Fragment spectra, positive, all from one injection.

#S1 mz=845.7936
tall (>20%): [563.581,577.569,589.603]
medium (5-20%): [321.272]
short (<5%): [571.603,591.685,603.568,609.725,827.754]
Ion formula probably C55H105O5+. This scan alone may not settle the call. Some main peaks are unassigned, so the spectrum may be mixed. RT = 4347 s

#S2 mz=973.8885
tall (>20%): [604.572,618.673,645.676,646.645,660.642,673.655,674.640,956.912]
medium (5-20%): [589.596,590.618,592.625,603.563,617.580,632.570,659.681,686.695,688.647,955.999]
Ion formula probably C61H117N2O6+. This ion alone may not settle the call. RT = 4367 s

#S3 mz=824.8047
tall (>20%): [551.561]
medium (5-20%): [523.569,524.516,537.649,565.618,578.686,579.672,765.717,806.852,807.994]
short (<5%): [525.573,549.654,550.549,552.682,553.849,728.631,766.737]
Ion formula probably C52H106NO5+. (p = 0.70). RT = 4374 s

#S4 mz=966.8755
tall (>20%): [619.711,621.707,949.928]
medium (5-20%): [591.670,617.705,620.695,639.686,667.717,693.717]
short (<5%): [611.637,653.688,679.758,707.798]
Ion formula probably C63H114NO5+. What was isolated is the M+2 isotope of that ion. RT = 4370 s

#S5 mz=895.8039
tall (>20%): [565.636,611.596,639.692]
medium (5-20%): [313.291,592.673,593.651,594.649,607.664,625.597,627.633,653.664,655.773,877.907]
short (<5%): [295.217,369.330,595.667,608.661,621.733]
The ion is C59H107O5+. This scan alone may not settle the call. RT = 4343 s

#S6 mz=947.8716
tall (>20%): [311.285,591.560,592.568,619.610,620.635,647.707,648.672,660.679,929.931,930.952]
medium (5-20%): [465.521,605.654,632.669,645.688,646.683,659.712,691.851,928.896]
Ion formula probably C59H115N2O6+. This ion alone may not settle the call. (p = 0.59). RT = 4359 s.
Peaks: 592.568 = C38H74NO3+; 619.610 = C40H79N2O2+; 620.635 = C41H82NO2+; 632.669 = C43H86NO+; 645.688 = C45H89O+; 646.683 = C44H88NO+; 647.707 = C45H91O+

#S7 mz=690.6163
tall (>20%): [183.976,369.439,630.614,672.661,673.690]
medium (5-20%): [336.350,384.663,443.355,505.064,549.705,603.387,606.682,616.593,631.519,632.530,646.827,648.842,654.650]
Ion formula probably C47H80NO2+. This scan alone may not settle the call. RT = 4338 s

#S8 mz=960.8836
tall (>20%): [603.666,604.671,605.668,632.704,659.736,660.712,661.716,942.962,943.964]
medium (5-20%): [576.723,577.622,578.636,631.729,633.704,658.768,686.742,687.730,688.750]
The ion is C61H116NO6+. What was isolated is the M+2 isotope of that ion. RT = 4354 s

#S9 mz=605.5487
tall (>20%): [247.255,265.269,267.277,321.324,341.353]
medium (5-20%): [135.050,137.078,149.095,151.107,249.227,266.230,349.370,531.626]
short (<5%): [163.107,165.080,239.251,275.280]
The ion is C39H73O4+. This scan alone may not settle the call. RT = 4358 s

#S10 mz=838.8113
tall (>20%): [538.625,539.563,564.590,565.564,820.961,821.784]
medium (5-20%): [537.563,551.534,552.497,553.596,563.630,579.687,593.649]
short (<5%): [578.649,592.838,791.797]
Ion formula probably C53H106NO5+. What was isolated is the M+2 isotope of that ion. RT = 4345 s

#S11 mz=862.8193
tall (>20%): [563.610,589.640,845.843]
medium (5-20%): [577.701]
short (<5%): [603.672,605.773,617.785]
Ion formula probably C55H108NO5+. This scan alone may not settle the call. RT = 4341 s

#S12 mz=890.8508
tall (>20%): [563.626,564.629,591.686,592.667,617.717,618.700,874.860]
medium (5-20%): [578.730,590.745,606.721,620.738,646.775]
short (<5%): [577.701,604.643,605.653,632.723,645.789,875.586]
Ion formula probably C57H112NO5+. RT = 4378 s

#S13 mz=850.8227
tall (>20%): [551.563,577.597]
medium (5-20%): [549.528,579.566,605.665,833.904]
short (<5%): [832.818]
Ion formula probably C54H108NO5+. This scan alone may not settle the call. RT = 4364 s

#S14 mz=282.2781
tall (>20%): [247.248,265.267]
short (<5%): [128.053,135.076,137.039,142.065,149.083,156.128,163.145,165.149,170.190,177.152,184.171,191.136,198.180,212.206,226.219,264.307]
The ion is C18H36NO+. This scan alone may not settle the call. Some main peaks are unassigned, so the spectrum may be mixed. RT = 4366 s

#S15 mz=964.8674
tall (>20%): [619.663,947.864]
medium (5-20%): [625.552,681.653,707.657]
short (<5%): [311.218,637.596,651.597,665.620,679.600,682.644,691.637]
Ion formula probably C63H114NO5+. This scan alone may not settle the call. (p = 0.78). RT = 4363 s.
Peaks: 625.552 = C42H73O3+; 665.620 = C46H81O2+; 679.600 = C46H79O3+; 681.653 = C47H85O2+; 691.637 = C48H83O2+; 947.864 = C63H113NO4+•

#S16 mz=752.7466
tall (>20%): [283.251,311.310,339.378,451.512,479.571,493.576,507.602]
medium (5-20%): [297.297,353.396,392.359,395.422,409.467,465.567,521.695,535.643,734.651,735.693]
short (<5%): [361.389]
Ion formula probably C48H98NO4+. This scan alone may not settle the call. Some main peaks are unassigned, so the spectrum may be mixed. RT = 4360 s

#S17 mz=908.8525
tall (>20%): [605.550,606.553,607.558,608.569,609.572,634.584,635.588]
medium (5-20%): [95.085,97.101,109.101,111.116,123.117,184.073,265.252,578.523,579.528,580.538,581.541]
Ion formula probably C57H112NO6+. What was isolated is the M+2 isotope of that ion. RT = 4353 s

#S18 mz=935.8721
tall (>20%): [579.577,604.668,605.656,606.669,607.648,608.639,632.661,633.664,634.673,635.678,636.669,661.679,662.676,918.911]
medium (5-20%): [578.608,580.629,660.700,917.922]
Ion formula probably C58H115N2O6+. (p = 0.53). RT = 4359 s.
Peaks: 605.656 = C42H85O+; 607.648 = C40H83N2O+; 633.664 = C42H85N2O+; 635.678 = C42H87N2O+; 660.700 = C45H90NO+

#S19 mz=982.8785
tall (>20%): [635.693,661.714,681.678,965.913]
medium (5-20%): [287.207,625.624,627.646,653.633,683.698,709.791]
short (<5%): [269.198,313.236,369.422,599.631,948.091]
Ion formula probably C63H116NO6+. RT = 4355 s

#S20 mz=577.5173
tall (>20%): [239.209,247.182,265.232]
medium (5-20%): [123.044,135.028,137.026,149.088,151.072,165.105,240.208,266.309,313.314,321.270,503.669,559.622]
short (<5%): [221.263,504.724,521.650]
The ion is C37H69O4+. This scan alone may not settle the call. RT = 4349 s

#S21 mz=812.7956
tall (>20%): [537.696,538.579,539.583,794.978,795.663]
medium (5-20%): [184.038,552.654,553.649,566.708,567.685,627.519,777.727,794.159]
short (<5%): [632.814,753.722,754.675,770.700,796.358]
Ion formula probably C51H104NO5+. What was isolated is the M+2 isotope of that ion. RT = 4350 s

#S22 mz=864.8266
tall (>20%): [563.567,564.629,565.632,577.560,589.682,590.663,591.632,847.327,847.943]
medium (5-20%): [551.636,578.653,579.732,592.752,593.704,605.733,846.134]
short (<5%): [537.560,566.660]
Ion formula probably C55H108NO5+. What was isolated is the M+2 isotope of that ion. RT = 4349 s

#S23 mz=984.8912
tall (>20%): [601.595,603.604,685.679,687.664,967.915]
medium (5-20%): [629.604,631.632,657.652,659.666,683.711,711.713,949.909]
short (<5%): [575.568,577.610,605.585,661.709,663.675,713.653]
Ion formula probably C63H118NO6+. This scan alone may not settle the call. RT = 4361 s

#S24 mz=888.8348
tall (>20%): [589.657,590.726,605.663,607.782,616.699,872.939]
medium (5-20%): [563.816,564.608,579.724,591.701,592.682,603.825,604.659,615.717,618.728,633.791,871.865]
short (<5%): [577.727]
Ion formula probably C57H110NO5+. This scan alone may not settle the call. RT = 4351 s

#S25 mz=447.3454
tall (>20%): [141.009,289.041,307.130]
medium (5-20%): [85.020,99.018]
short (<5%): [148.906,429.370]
Ion formula probably C28H47O4+. This scan alone may not settle the call. Some main peaks are unassigned, so the spectrum may be mixed. RT = 4356 s

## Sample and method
Sample origin: Homo sapiens
MS platform: LTQ Orbitrap Velos
Run details: time: 7 hours; treatment: MERS-CoV expressing RFP infection; method: lipidomics, positive mode; material: Calu-3 2B4 cells
Title: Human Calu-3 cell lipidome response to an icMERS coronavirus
